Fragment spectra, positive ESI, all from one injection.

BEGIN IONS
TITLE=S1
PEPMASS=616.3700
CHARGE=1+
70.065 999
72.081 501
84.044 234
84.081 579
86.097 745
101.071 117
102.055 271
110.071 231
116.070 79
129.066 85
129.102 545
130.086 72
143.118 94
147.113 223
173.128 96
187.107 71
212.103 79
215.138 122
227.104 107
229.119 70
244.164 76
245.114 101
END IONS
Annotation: Best ion formula, uncertain: C27H50N7O9+. Observed at 0.9 min.
Peaks:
  70.065: C4H8N+
  72.081: C4H10N+
  84.044: C4H6NO+
  84.081: C5H10N+
  86.097: C5H12N+
  101.071: C4H9N2O+
  102.055: C4H8NO2+
  110.071: C5H8N3+
  116.070: C5H10NO2+
  129.066: C5H9N2O2+
  130.086: C6H12NO2+
  143.118: C7H15N2O+
  147.113: C6H15N2O2+
  173.128: C8H17N2O2+
  187.107: C8H15N2O3+
  212.103: C9H14N3O3+
  215.138: C10H19N2O3+

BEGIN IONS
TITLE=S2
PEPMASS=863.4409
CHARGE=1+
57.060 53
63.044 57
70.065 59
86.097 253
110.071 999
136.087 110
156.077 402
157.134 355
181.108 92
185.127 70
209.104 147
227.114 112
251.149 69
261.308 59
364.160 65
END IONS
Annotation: By mass alone: 157.134 C8H17N2O+, 156.077 C6H10N3O2+, 110.071 C5H8N3+, 86.097 C5H12N+, 70.065 C4H8N+, 63.044 C2H7O2+. Observed at 1.3 min.

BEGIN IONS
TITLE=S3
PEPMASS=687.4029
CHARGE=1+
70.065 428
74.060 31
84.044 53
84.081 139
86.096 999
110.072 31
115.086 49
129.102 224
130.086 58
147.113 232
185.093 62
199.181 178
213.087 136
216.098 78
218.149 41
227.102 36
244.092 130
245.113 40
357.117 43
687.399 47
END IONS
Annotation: By mass alone: 147.113 C6H15N2O2+, 130.086 C6H12NO2+, 86.096 C5H12N+, 84.081 C5H10N+, 84.044 C4H6NO+, 70.065 C4H8N+. Observed at 0.9 min.

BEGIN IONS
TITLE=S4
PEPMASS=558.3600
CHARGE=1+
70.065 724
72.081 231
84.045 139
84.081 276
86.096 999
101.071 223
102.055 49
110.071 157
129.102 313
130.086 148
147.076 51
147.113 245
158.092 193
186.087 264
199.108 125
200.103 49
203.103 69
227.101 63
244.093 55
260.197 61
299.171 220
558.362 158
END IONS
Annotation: Best ion formula, uncertain: C25H48N7O7+. Observed at 1.2 min.
Structure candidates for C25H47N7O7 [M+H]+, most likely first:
  CC(C)CC(NC(=O)C(N)C(C)C)C(=O)NC(C)C(=O)NC(CCC(N)=O)C(=O)NC(CCCCN)C(=O)O (14%)
  CC(C)CC(NC(=O)C(NC(=O)C(C)NC(=O)C(N)CCC(N)=O)C(C)C)C(=O)NC(CCCCN)C(=O)O (in silico) (6%)
  CC(C)CC(NC(=O)C(N)CCC(N)=O)C(=O)NC(C)C(=O)NC(C(=O)NC(CCCCN)C(=O)O)C(C)C (4%)
  not listed (76%)
Peaks:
  70.065: C4H8N+
  72.081: C4H10N+
  84.045: C4H6NO+
  84.081: C5H10N+
  86.096: C5H12N+
  101.071: C4H9N2O+
  102.055: C4H8NO2+
  110.071: C5H8N3+
  130.086: C6H12NO2+
  147.076: C5H11N2O3+
  147.113: C6H15N2O2+
  158.092: C6H12N3O2+
  186.087: C7H12N3O3+
  199.108: C9H15N2O3+
  200.103: C8H14N3O3+
  203.103: C8H15N2O4+
  260.197: C12H26N3O3+
  299.171: C13H23N4O4+
  558.362: C25H48N7O7+ (precursor)

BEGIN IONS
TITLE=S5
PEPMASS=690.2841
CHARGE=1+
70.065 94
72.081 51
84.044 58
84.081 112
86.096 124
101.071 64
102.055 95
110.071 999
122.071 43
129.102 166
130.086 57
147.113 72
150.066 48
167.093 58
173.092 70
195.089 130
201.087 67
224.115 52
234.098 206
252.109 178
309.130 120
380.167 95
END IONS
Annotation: Best ion formula, uncertain: C29H40N9O11+. Observed at 0.4 min.
Peaks:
  70.065: C4H8N+
  72.081: C4H10N+
  84.044: C4H6NO+
  84.081: C5H10N+
  86.096: C5H12N+
  101.071: C4H9N2O+
  102.055: C4H8NO2+
  110.071: C5H8N3+
  122.071: C6H8N3+
  130.086: C6H12NO2+
  147.113: C6H15N2O2+
  150.066: C7H8N3O+
  167.093: C7H11N4O+
  173.092: C7H13N2O3+
  201.087: C8H13N2O4+
  234.098: C10H12N5O2+
  252.109: C10H14N5O3+

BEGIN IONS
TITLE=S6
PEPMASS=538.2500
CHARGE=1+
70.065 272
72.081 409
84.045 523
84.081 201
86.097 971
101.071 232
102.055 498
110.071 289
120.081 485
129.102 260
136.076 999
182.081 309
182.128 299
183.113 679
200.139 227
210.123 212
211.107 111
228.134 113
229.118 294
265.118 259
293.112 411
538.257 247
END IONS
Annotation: Ion C24H36N5O9+, likely [M+H]+ of C24H35N5O9; structure open. Observed at 1.4 min.
Peaks:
  70.065: C4H8N+
  72.081: C4H10N+
  84.045: C4H6NO+
  84.081: C5H10N+
  86.097: C5H12N+
  101.071: C4H9N2O+
  102.055: C4H8NO2+
  110.071: C5H8N3+
  120.081: C8H10N+
  136.076: C8H10NO+
  182.081: C9H12NO3+
  182.128: C9H16N3O+
  183.113: C9H15N2O2+
  200.139: C9H18N3O2+
  210.123: C10H16N3O2+
  211.107: C10H15N2O3+
  228.134: C10H18N3O3+
  229.118: C10H17N2O4+
  265.118: C13H17N2O4+

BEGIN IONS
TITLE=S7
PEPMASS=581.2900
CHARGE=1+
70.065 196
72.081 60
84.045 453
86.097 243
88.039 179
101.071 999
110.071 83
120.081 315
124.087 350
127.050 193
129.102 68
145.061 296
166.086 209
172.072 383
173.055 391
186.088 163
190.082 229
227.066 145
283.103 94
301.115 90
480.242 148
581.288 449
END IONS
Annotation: Best ion formula, uncertain: C24H42N6NaO9+. Another ion of the same compound would help confirm this. Observed at 1.3 min.
Peaks:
  70.065: C4H8N+
  72.081: C4H10N+
  84.045: C4H6NO+
  86.097: C5H12N+
  88.039: C3H6NO2+
  101.071: C4H9N2O+
  110.071: C5H8N3+
  120.081: C8H10N+
  124.087: C6H10N3+
  127.050: C5H7N2O2+
  145.061: C5H9N2O3+
  166.086: C9H12NO2+
  172.072: C6H10N3O3+
  186.088: C7H12N3O3+
  190.082: C6H12N3O4+
  480.242: C20H35N5NaO7+
  581.288: C24H42N6NaO9+ (precursor)

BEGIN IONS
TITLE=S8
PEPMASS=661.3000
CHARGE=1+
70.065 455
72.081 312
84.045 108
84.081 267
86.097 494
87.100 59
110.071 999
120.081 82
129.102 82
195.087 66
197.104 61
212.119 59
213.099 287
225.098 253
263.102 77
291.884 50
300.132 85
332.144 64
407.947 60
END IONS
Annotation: By mass alone: 120.081 C8H10N+, 110.071 C5H8N3+, 86.097 C5H12N+, 84.081 C5H10N+, 84.045 C4H6NO+, 72.081 C4H10N+, 70.065 C4H8N+. Observed at 1.4 min.

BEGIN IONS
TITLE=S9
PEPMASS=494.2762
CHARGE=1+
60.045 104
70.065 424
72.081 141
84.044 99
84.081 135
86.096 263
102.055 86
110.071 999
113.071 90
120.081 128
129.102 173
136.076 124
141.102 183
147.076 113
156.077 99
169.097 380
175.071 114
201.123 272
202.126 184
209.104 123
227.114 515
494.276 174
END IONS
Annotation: By mass alone: 169.097 C8H13N2O2+, 147.076 C5H11N2O3+, 141.102 C7H13N2O+, 136.076 C8H10NO+, 120.081 C8H10N+, 113.071 C5H9N2O+, 110.071 C5H8N3+, 102.055 C4H8NO2+, 86.096 C5H12N+, 84.081 C5H10N+, 84.044 C4H6NO+, 72.081 C4H10N+, 70.065 C4H8N+, 60.045 C2H6NO+. Observed at 0.6 min.

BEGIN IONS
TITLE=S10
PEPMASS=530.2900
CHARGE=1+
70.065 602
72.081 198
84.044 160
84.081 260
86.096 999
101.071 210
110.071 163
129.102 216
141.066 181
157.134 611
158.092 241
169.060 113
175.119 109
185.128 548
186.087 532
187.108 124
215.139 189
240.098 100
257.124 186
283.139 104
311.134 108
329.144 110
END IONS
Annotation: Ion C22H40N7O8+, likely [M+H]+ of C22H39N7O8; structure open. This scan alone may not settle the call. Observed at 0.7 min.
Peaks:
  70.065: C4H8N+
  72.081: C4H10N+
  84.044: C4H6NO+
  84.081: C5H10N+
  86.096: C5H12N+
  101.071: C4H9N2O+
  110.071: C5H8N3+
  141.066: C6H9N2O2+
  157.134: C8H17N2O+
  158.092: C6H12N3O2+
  169.060: C7H9N2O3+
  175.119: C6H15N4O2+
  185.128: C9H17N2O2+
  186.087: C7H12N3O3+
  187.108: C8H15N2O3+
  215.139: C10H19N2O3+
  240.098: C10H14N3O4+
  311.134: C13H19N4O5+
  329.144: C13H21N4O6+

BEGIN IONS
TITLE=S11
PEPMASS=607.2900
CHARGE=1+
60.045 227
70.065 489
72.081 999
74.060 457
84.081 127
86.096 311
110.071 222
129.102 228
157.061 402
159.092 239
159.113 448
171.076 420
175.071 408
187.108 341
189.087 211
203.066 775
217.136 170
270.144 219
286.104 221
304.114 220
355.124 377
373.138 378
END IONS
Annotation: By mass alone: 171.076 C7H11N2O3+, 159.113 C7H15N2O2+, 159.092 C10H11N2+, 86.096 C5H12N+, 84.081 C5H10N+, 74.060 C3H8NO+, 72.081 C4H10N+, 70.065 C4H8N+, 60.045 C2H6NO+. Observed at 1.3 min.

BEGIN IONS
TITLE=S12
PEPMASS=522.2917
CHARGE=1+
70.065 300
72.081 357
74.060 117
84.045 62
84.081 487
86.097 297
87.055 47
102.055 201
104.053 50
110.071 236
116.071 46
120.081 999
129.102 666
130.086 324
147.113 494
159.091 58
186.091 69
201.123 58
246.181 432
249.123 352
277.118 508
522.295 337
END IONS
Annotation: Ion C25H40N5O7+, likely [M+H]+ of C25H39N5O7; structure open. Observed at 1.0 min.
Peaks:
  70.065: C4H8N+
  72.081: C4H10N+
  74.060: C3H8NO+
  84.045: C4H6NO+
  84.081: C5H10N+
  86.097: C5H12N+
  87.055: C3H7N2O+
  102.055: C4H8NO2+
  110.071: C5H8N3+
  116.071: C5H10NO2+
  120.081: C8H10N+
  130.086: C6H12NO2+
  147.113: C6H15N2O2+
  159.091: C10H11N2+
  186.091: C12H12NO+
  201.123: C9H17N2O3+
  246.181: C11H24N3O3+
  249.123: C13H17N2O3+
  277.118: C14H17N2O4+
  522.295: C25H40N5O7+ (precursor)

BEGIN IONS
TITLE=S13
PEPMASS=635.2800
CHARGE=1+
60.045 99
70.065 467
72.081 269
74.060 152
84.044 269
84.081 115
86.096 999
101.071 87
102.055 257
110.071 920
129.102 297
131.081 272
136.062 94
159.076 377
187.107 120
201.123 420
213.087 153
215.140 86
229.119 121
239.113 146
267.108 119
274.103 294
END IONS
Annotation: By mass alone: 159.076 C6H11N2O3+, 131.081 C5H11N2O2+, 110.071 C5H8N3+, 102.055 C4H8NO2+, 101.071 C4H9N2O+, 86.096 C5H12N+, 84.081 C5H10N+, 84.044 C4H6NO+, 74.060 C3H8NO+, 72.081 C4H10N+, 70.065 C4H8N+, 60.045 C2H6NO+. Observed at 0.9 min.

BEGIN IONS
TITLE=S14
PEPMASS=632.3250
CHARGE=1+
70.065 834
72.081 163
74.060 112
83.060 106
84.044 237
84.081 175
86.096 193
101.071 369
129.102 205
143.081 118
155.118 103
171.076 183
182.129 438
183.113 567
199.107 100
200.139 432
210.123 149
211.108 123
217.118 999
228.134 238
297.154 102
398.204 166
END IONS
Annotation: Ion C26H46N7O11+, likely [M+H]+ of C26H45N7O11; structure open. Observed at 0.6 min.
Structure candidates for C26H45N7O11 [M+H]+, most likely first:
  CC(C)C(NC(=O)C(N)CCC(N)=O)C(=O)NC(CO)C(=O)NC(C(=O)N1CCCC1C(=O)NC(C(=O)O)C(C)O)C(C)O (in silico) (15%)
  not listed (85%)
Peaks:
  70.065: C4H8N+
  72.081: C4H10N+
  74.060: C3H8NO+
  83.060: C4H7N2+
  84.044: C4H6NO+
  84.081: C5H10N+
  86.096: C5H12N+
  101.071: C4H9N2O+
  143.081: C6H11N2O2+
  155.118: C8H15N2O+
  171.076: C7H11N2O3+
  182.129: C9H16N3O+
  183.113: C9H15N2O2+
  199.107: C9H15N2O3+
  200.139: C9H18N3O2+
  210.123: C10H16N3O2+
  211.108: C10H15N2O3+
  217.118: C9H17N2O4+
  228.134: C10H18N3O3+
  398.204: C17H28N5O6+

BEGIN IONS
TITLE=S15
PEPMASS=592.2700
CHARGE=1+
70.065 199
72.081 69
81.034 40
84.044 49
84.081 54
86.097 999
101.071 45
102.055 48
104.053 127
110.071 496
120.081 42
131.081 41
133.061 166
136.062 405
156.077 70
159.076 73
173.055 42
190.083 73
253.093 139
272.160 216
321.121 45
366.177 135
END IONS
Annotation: By mass alone: 159.076 C6H11N2O3+, 156.077 C6H10N3O2+, 136.062 C5H6N5+, 110.071 C5H8N3+, 86.097 C5H12N+, 84.081 C5H10N+, 72.081 C4H10N+, 70.065 C4H8N+. Observed at 1.4 min.

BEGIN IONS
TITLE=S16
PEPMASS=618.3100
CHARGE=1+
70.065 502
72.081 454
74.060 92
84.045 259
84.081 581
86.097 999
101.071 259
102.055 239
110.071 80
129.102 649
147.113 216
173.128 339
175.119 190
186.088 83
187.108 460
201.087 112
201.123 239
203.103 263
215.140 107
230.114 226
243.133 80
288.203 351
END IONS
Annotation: By mass alone: 173.128 C8H17N2O2+, 147.113 C6H15N2O2+, 102.055 C4H8NO2+, 101.071 C4H9N2O+, 86.097 C5H12N+, 84.081 C5H10N+, 84.045 C4H6NO+, 74.060 C3H8NO+, 72.081 C4H10N+, 70.065 C4H8N+. Observed at 1.1 min.

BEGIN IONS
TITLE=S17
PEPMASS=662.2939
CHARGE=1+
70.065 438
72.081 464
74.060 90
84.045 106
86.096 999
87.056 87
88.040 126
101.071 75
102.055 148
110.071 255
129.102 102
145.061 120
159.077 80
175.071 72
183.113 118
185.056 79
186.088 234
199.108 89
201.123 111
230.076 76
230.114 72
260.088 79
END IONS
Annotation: By mass alone: 145.061 C5H9N2O3+, 110.071 C5H8N3+, 102.055 C4H8NO2+, 101.071 C4H9N2O+, 88.040 C3H6NO2+, 87.056 C3H7N2O+, 86.096 C5H12N+, 84.045 C4H6NO+, 74.060 C3H8NO+, 72.081 C4H10N+, 70.065 C4H8N+. Observed at 1.1 min.

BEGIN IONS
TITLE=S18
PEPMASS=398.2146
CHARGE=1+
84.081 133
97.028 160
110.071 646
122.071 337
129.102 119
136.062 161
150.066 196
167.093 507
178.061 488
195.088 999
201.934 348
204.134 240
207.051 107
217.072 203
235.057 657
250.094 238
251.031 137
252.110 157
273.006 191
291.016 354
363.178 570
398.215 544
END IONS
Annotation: Ion C16H28N7O5+, likely [M+H]+ of C16H27N7O5; structure open. Class: Polypeptides. Observed at 0.2 min.
Peaks:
  84.081: C5H10N+
  97.028: C5H5O2+
  110.071: C5H8N3+
  122.071: C6H8N3+
  136.062: C5H6N5+
  150.066: C7H8N3O+
  167.093: C7H11N4O+
  178.061: C8H8N3O2+
  195.088: C8H11N4O2+
  204.134: C8H18N3O3+
  207.051: C8H7N4O3+
  217.072: C10H9N4O2+
  250.094: C10H12N5O3+
  252.110: C10H14N5O3+
  363.178: C16H23N6O4+
  398.215: C16H28N7O5+ (precursor)

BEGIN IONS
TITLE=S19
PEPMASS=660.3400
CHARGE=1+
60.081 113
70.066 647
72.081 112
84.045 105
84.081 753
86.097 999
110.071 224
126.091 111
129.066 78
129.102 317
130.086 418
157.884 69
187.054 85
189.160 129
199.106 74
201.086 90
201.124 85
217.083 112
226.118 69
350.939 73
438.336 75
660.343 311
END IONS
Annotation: By mass alone: 130.086 C6H12NO2+, 129.066 C5H9N2O2+, 110.071 C5H8N3+, 86.097 C5H12N+, 84.081 C5H10N+, 84.045 C4H6NO+, 72.081 C4H10N+, 70.066 C4H8N+, 60.081 C3H10N+. Observed at 1.2 min.

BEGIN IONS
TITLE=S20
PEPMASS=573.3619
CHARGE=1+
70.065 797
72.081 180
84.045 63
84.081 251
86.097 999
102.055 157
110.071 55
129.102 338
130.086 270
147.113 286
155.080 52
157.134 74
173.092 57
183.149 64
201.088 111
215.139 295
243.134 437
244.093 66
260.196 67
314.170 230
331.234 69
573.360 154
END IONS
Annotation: By mass alone: 173.092 C7H13N2O3+, 157.134 C8H17N2O+, 147.113 C6H15N2O2+, 130.086 C6H12NO2+, 110.071 C5H8N3+, 102.055 C4H8NO2+, 86.097 C5H12N+, 84.081 C5H10N+, 84.045 C4H6NO+, 72.081 C4H10N+, 70.065 C4H8N+. Observed at 1.1 min.

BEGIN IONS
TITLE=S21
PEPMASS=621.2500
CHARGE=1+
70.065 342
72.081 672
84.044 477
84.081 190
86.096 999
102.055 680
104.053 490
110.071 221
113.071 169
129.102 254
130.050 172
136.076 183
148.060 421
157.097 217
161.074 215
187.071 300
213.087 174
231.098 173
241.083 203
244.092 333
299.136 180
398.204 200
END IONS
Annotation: By mass alone: 157.097 C7H13N2O2+, 136.076 C8H10NO+, 130.050 C5H8NO3+, 113.071 C5H9N2O+, 110.071 C5H8N3+, 102.055 C4H8NO2+, 86.096 C5H12N+, 84.081 C5H10N+, 84.044 C4H6NO+, 72.081 C4H10N+, 70.065 C4H8N+. Observed at 0.8 min.

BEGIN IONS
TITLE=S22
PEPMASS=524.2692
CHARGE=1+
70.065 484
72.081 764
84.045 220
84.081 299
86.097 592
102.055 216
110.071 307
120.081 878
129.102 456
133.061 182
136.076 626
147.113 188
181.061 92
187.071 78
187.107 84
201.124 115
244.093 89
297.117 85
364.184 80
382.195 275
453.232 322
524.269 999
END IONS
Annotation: By mass alone: 147.113 C6H15N2O2+, 136.076 C8H10NO+, 120.081 C8H10N+, 110.071 C5H8N3+, 102.055 C4H8NO2+, 86.097 C5H12N+, 84.081 C5H10N+, 84.045 C4H6NO+, 72.081 C4H10N+, 70.065 C4H8N+. Observed at 1.1 min.

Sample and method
Sample origin: Mus musculus
Instrument: Q Exactive
Run details: material: ileum; method: reverse phase C18, positive ESI, Q Exactive; extract: methanol-water (1:1)
Dataset: ABX 3D Mouse Plates 1-16
